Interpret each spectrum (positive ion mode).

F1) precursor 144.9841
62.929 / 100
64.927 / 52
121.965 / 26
Likely inorganic or metal-containing ion. Confidence 0.80. Eluted at 726 s.

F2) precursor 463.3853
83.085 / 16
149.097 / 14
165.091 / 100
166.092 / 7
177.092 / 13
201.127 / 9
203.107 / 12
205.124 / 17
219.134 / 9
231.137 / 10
Tentative composition C29H51O4+. A better scan would help confirm this. Confidence 0.76. Eluted at 495 s.
Candidates for C29H50O4 [M+H]+, with the chance of each: Cc1c(C)c2c(c(C)c1O)CCC(C)(CCCC(C)CCCC(C)(O)CCCC(C)(C)O)O2: 18% | Cc1c(C)c2c(c(C)c1O)CCC(C)(CCCC(C)CC(O)CC(C)CCCC(C)(C)O)O2: 6% | none of these: 76%
Peaks: 231.137 C15H19O2+ | 203.107 C13H15O2+ | 201.127 C14H17O+ | 177.092 C11H13O2+ | 165.091 C10H13O2+ | 83.085 C6H11+

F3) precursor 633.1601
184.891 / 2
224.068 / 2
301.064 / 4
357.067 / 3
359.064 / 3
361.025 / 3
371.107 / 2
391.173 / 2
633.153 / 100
Likely siloxane background ion. A better scan would help confirm this. Confidence 0.93. Eluted at 539 s.

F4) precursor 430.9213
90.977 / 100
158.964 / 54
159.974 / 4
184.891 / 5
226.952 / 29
Likely inorganic or metal-containing ion. Confidence 0.80. Eluted at 729 s.

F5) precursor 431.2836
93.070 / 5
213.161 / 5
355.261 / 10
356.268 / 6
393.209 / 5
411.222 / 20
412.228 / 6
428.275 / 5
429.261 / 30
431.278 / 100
Tentative composition C24H40NaO5+. A better scan would help confirm this. Eluted at 276 s.

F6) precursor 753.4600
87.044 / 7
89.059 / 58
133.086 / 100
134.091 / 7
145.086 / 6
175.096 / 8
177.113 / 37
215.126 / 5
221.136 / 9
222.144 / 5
Tentative composition C33H69O18+. Confidence 0.58. Eluted at 210 s.
Peaks: 221.136 C10H21O5+ | 215.126 C11H19O4+ | 177.113 C8H17O4+ | 175.096 C8H15O4+ | 145.086 C7H13O3+ | 133.086 C6H13O3+ | 89.059 C4H9O2+ | 87.044 C4H7O2+

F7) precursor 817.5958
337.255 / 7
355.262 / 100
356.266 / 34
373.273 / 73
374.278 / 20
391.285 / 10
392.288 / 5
Tentative composition C48H81O10+. A better scan would help confirm this. Confidence 0.84. Eluted at 276 s.
Candidates for C24H40O5 [2M+H]+, with the chance of each: Muricholic acid, CC(CCC(=O)O)C1CCC2C3C(O)C(O)C4CC(O)CCC4(C)C3CCC12C: 30% | CC(CCC(=O)O)C1CCC2C3C(O)CC4CC(O)CCC4(C)C3C(O)CC12C: 5% | none of these: 65%
Peaks: 391.285 C24H39O4+ | 373.273 C24H37O3+ | 355.262 C24H35O2+ | 337.255 C17H37O6+

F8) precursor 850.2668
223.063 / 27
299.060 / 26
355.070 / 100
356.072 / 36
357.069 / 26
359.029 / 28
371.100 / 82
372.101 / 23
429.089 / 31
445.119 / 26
Likely siloxane background ion. Confidence 0.95. Eluted at 624 s.

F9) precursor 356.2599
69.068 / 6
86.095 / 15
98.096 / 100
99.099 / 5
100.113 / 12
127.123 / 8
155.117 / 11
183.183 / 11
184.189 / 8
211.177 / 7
Tentative composition C18H34N3O4+. Confidence 0.70. Eluted at 217 s.
Peaks: 211.177 C12H23N2O+ | 183.183 C11H23N2+ | 155.117 C8H15N2O+ | 127.123 C7H15N2+ | 100.113 C6H14N+ | 98.096 C6H12N+ | 86.095 C5H12N+ | 69.068 C5H9+

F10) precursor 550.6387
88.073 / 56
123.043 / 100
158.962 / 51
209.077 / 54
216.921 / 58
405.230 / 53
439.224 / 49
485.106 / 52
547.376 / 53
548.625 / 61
Likely inorganic or metal-containing ion. A better scan would help confirm this. Confidence 0.76. Eluted at 714 s.

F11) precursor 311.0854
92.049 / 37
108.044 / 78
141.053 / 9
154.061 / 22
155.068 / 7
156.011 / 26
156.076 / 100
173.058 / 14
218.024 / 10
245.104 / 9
[M+H]+ of C12H14N4O4S; best candidate, uncertain: Sulfadimethoxine, COc1cc(NS(=O)(=O)c2ccc(N)cc2)nc(OC)n1. A better scan would help confirm this. Confidence 0.64. Eluted at 232 s.
Candidates for C12H14N4O4S [M+H]+, with the chance of each: Sulfadimethoxine, COc1cc(NS(=O)(=O)c2ccc(N)cc2)nc(OC)n1: 64% | Sulfadoxine, COc1ncnc(NS(=O)(=O)c2ccc(N)cc2)c1OC: 6% | sulphamoprine, COc1cc(OC)nc(NS(=O)(=O)c2ccc(N)cc2)n1: 5% | none of these: 25%
Peaks: 245.104 C12H13N4O2+ | 156.076 C6H10N3O2+ | 156.011 C6H6NO2S+ | 155.068 C8H11O3+ | 154.061 C6H8N3O2+ | 141.053 C7H9O3+ | 108.044 C6H6NO+ | 92.049 C6H6N+

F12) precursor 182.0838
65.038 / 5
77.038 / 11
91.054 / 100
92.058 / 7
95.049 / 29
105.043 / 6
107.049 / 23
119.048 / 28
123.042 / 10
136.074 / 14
[M+H]+ of C9H11NO3; best candidate, uncertain: Tyrosine, NC(Cc1ccc(O)cc1)C(=O)O. A better scan would help confirm this. Confidence 0.52. Eluted at 20 s.
Candidates for C9H11NO3 [M+H]+, with the chance of each: Tyrosine, NC(Cc1ccc(O)cc1)C(=O)O: 52% | none of these: 48%
Peaks: 136.074 C8H10NO+ | 123.042 C7H7O2+ | 119.048 C8H7O+ | 107.049 C7H7O+ | 95.049 C6H7O+ | 91.054 C7H7+ | 77.038 C6H5+ | 65.038 C5H5+

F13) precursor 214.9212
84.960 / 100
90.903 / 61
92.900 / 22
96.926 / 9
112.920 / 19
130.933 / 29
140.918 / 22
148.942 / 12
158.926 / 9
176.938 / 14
Likely inorganic or metal-containing ion. Confidence 0.80. Eluted at 735 s.

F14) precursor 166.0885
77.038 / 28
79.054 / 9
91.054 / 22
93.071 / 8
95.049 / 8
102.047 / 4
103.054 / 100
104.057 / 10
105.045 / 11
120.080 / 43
[M+H]+ of C9H11NO2; best candidate, uncertain: Phenylalanine, NC(Cc1ccccc1)C(=O)O. Confidence 0.67. Eluted at 30 s.
Candidates for C9H11NO2 [M+H]+, with the chance of each: Phenylalanine, NC(Cc1ccccc1)C(=O)O: 67% | none of these: 33%
Peaks: 120.080 C8H10N+ | 103.054 C8H7+ | 95.049 C6H7O+ | 93.071 C7H9+ | 91.054 C7H7+ | 79.054 C6H7+ | 77.038 C6H5+

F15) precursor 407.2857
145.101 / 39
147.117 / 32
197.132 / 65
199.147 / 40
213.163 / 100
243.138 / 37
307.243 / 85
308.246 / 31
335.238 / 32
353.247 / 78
[M+H]+ of C24H38O5; best candidate, uncertain: 3-alpha-7-beta-12-keto, CC(CCC(=O)O)C1CCC2C3C(O)CC4CC(O)CCC4(C)C3CC(=O)C12C. Class: Steroids and steroid derivatives. A better scan would help confirm this. Confidence 0.66. Eluted at 265 s.
Candidates for C24H38O5 [M+H]+, with the chance of each: 3-alpha-7-beta-12-keto, CC(CCC(=O)O)C1CCC2C3C(O)CC4CC(O)CCC4(C)C3CC(=O)C12C: 66% | none of these: 34%
Peaks: 353.247 C24H33O2+ | 335.238 C24H31O+ | 213.163 C16H21+ | 199.147 C15H19+ | 197.132 C15H17+ | 147.117 C11H15+ | 145.101 C11H13+

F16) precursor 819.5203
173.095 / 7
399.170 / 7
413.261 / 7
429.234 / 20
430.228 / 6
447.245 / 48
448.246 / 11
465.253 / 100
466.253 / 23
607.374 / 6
Tentative composition C48H76KO8+. This ion alone may not settle the call. Eluted at 331 s.

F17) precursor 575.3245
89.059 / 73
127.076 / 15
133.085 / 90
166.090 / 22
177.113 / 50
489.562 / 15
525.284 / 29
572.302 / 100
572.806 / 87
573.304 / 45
Tentative composition C28H48KN4O6+. This ion alone may not settle the call. Confidence 0.78. Eluted at 235 s.
Peaks: 525.284 C27H42KN4O4+ | 127.076 C7H11O2+

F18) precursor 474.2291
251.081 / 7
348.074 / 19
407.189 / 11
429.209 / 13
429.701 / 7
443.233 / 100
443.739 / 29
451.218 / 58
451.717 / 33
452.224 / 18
Tentative composition C24H32N3O7+. A better scan would help confirm this. Much of the strong signal is not assigned to this ion. Eluted at 218 s.

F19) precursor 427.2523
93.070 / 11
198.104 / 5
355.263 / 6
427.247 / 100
Tentatively 3a-7,12-diketo-cholanic-acid, CC(CCC(=O)O)C1CCC2C3C(=O)CC4CC(O)CCC4(C)C3CC(=O)C12C or a related isomer (C24H36O5, [M+Na]+). This ion alone may not settle the call. Confidence 0.69. Eluted at 280 s.
Peaks: 427.247 C24H36NaO5+ (precursor) | 93.070 C7H9+

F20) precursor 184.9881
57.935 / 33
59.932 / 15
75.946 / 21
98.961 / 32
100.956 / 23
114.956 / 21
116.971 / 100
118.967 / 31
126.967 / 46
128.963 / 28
Likely inorganic or metal-containing ion. Confidence 0.80. Eluted at 730 s.

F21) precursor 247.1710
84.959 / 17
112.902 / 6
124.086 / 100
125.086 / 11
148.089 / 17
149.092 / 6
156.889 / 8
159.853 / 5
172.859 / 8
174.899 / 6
Tentative composition C16H23O2+. A better scan would help confirm this. Confidence 0.67. Eluted at 735 s.

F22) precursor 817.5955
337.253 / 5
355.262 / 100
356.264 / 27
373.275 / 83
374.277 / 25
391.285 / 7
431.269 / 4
Tentative composition C48H81O10+. A better scan would help confirm this. Confidence 0.89. Eluted at 314 s.
Candidates for C24H40O5 [2M+H]+, with the chance of each: cholic acid, CC(CCC(=O)O)C1CCC2C3C(O)CC4CC(O)CCC4(C)C3CC(O)C12C: 30% | none of these: 70%
Peaks: 431.269 C33H35+ | 391.285 C24H39O4+ | 373.275 C24H37O3+ | 355.262 C24H35O2+

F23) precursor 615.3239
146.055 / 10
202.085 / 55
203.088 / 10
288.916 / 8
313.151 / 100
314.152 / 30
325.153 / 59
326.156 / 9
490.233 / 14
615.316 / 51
[M+Na]+ of C33H44N4O6, probably Urobilinogen, CCC1=C(C)C(Cc2[nH]c(Cc3[nH]c(CC4NC(=O)C(C)=C4CC)c(C)c3CCC(=O)O)c(CCC(=O)O)c2C)NC1=O. Class: Tetrapyrroles and derivatives. Confidence 0.70. Eluted at 316 s.
Candidates for C33H44N4O6 [M+Na]+, with the chance of each: Urobilinogen, CCC1=C(C)C(Cc2[nH]c(Cc3[nH]c(CC4NC(=O)C(C)=C4CC)c(C)c3CCC(=O)O)c(CCC(=O)O)c2C)NC1=O: 70% | CCC1=C(C)C(Cc2[nH]c(Cc3[nH]c(CC4NC(=O)C(CC)=C4C)c(C)c3CCC(=O)O)c(CCC(=O)O)c2C)NC1=O: 8% | none of these: 22%

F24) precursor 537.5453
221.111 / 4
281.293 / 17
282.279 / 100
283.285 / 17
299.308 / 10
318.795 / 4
Tentatively N-[2-(hexadecanoylamino)ethyl]hexadecanamide, CCCCCCCCCCCCCCCC(=O)NCCNC(=O)CCCCCCCCCCCCCCC or a related isomer (C34H68N2O2, [M+H]+). Class: Fatty Acyls. Confidence 0.62. Eluted at 684 s.
Candidates for C34H68N2O2 [M+H]+, with the chance of each: N-[2-(hexadecanoylamino)ethyl]hexadecanamide, CCCCCCCCCCCCCCCC(=O)NCCNC(=O)CCCCCCCCCCCCCCC: 62% | none of these: 38%
Peaks: 282.279 C18H36NO+ | 281.293 C18H37N2+

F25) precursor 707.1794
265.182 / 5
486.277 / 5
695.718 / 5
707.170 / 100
Tentative composition C30H36NaO18+. This ion alone may not settle the call. Eluted at 569 s.

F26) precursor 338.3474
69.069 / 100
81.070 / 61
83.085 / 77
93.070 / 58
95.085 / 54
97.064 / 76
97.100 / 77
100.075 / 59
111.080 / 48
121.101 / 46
Ion C22H44NO+, likely [M+H]+ of C22H43NO; structure open. Confidence 0.72. Eluted at 614 s.
Peaks: 121.101 C9H13+ | 111.080 C7H11O+ | 100.075 C5H10NO+ | 97.100 C7H13+ | 97.064 C6H9O+ | 95.085 C7H11+ | 93.070 C7H9+ | 83.085 C6H11+ | 81.070 C6H9+ | 69.069 C5H9+

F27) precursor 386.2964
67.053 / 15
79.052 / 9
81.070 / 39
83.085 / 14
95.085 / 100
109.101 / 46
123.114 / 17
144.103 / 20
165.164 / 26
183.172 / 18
Ion C21H40NO5+, likely [M+H]+ of C21H39NO5; structure open. Confidence 0.82. Eluted at 320 s.
Peaks: 183.172 C12H23O+ | 165.164 C12H21+ | 144.103 C7H14NO2+ | 123.114 C9H15+ | 109.101 C8H13+ | 95.085 C7H11+ | 83.085 C6H11+ | 81.070 C6H9+ | 79.052 C6H7+ | 67.053 C5H7+

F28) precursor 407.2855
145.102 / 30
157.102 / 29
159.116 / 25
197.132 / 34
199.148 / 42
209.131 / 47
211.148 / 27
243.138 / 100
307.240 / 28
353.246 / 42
Tentative composition C24H39O5+. A better scan would help confirm this. Confidence 0.88. Eluted at 295 s.
Peaks: 353.246 C24H33O2+ | 307.240 C23H31+ | 211.148 C16H19+ | 209.131 C16H17+ | 199.148 C15H19+ | 197.132 C15H17+ | 159.116 C12H15+ | 157.102 C12H13+ | 145.102 C11H13+

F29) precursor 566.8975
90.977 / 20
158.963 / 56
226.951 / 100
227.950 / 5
Likely inorganic or metal-containing ion. Confidence 0.80. Eluted at 726 s.

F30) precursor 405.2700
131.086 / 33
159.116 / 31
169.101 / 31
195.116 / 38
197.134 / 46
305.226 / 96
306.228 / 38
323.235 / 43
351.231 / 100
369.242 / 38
Ion C24H37O5+, likely [M+H]+ of C24H36O5; structure open. A better scan would help confirm this. Confidence 0.78. Eluted at 280 s.
Candidates for C24H36O5 [M+H]+, with the chance of each: 7beta-hydroxy-3,12-dioxo-5beta-cholan-24-oate, CC(CCC(=O)O)C1CCC2C3C(O)CC4CC(=O)CCC4(C)C3CC(=O)C12C: 30% | 3alpha,12alpha-Dihydroxy-6-oxo-5beta-chol-7-en-24-oic Acid, CC(CCC(=O)O)C1CCC2C3=CC(=O)C4CC(O)CCC4(C)C3CC(O)C21C: 10% | none of these: 60%
Peaks: 369.242 C24H33O3+ | 351.231 C24H31O2+ | 323.235 C23H31O+ | 305.226 C23H29+ | 195.116 C15H15+ | 169.101 C13H13+ | 159.116 C12H15+ | 131.086 C10H11+

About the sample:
Source: Homo sapiens
Instrument: maXis
Preparation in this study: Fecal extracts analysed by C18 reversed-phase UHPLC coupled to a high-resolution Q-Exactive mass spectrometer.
Clinical group: Crohn's disease
Material: feces
Project: IBD Severity Part 2 Human Samples
